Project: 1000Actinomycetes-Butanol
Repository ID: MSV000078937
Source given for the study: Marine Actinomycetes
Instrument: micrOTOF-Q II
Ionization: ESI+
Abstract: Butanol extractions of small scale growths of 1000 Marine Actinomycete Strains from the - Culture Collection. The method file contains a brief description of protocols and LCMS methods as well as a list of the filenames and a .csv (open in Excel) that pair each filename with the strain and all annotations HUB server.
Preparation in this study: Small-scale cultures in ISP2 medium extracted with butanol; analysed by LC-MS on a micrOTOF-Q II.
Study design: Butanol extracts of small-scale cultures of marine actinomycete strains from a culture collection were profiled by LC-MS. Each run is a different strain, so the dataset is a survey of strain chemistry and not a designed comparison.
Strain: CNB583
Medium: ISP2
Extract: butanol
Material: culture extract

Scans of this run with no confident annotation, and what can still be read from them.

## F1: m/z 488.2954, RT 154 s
[413.269,11]
[470.288,8] [C26H41NNaO5+ loss of H2O]
[488.299,100] [C26H43NNaO6+ (precursor)]
Interpretation: [M+Na]+ of C26H43NO6; probably glycocholic acid, CC(CCC(=O)NCC(=O)O)C1CCC2C3C(O)CC4CC(O)CCC4(C)C3CC(O)C12C or a near isomer. Likely class: Steroids and steroid derivatives. Another ion of the same compound would help confirm this.

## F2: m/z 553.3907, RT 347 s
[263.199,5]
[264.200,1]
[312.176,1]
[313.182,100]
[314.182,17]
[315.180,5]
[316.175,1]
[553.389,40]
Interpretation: Ion C30H58NaO5S+, likely [M+Na]+ of C30H58O5S; structure open.
Candidates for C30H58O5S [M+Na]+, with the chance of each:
  Didodecyl 3,3'-sulphinylbispropionate, CCCCCCCCCCCCOC(=O)CC[S+]([O-])CCC(=O)OCCCCCCCCCCCC 0.37
  not listed 0.63

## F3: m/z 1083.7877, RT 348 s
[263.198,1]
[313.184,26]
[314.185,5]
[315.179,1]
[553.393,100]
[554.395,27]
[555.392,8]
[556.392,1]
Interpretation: Ion formula probably C60H116NaO10S2+. Another ion of the same compound would help confirm this. Much of the strong signal is not assigned to this ion.

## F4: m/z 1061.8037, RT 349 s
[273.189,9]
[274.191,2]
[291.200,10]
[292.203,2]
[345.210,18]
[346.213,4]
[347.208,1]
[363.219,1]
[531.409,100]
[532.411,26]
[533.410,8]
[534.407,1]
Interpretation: Ion formula probably C60H117O10S2+. Much of the strong signal is not assigned to this ion.

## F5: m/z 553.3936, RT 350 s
[263.198,6]
[312.174,1]
[313.185,100] [C17H29O3S+]
[314.186,17]
[315.181,5]
[553.394,57] [C30H58NaO5S+ (precursor)]
Interpretation: Ion C30H58NaO5S+, likely [M+Na]+ of C30H58O5S; structure open.
Candidates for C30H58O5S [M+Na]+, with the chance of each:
  Didodecyl 3,3'-sulphinylbispropionate, CCCCCCCCCCCCOC(=O)CC[S+]([O-])CCC(=O)OCCCCCCCCCCCC 0.37
  not listed 0.63

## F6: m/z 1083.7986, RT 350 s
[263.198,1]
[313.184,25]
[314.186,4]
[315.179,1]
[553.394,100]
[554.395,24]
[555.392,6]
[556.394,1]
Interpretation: Ion formula probably C60H116NaO10S2+. Another ion of the same compound would help confirm this. Much of the strong signal is not assigned to this ion.

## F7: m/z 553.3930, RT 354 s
[263.196,5] [C15H28NaO2+]
[313.182,100]
[314.185,19]
[315.182,4]
[550.627,4]
[551.632,4]
[553.389,55] [C30H58NaO5S+ (precursor)]
Interpretation: Ion C30H58NaO5S+, likely [M+Na]+ of C30H58O5S; structure open.
Candidates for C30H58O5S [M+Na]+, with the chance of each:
  Didodecyl 3,3'-sulphinylbispropionate, CCCCCCCCCCCCOC(=O)CC[S+]([O-])CCC(=O)OCCCCCCCCCCCC 0.37
  not listed 0.63

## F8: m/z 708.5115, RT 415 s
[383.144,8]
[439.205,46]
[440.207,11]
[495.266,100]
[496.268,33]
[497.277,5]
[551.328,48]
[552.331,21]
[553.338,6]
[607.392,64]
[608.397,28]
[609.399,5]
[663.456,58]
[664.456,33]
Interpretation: Ranked ion formulas (unconfirmed): C37H76NO7P2+ 0.13.

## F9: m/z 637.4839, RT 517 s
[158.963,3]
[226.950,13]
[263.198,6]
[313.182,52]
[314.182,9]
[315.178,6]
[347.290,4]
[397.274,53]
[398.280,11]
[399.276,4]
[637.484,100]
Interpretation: Ranked ion formulas (unconfirmed): C36H65N2O7+ 0.13.
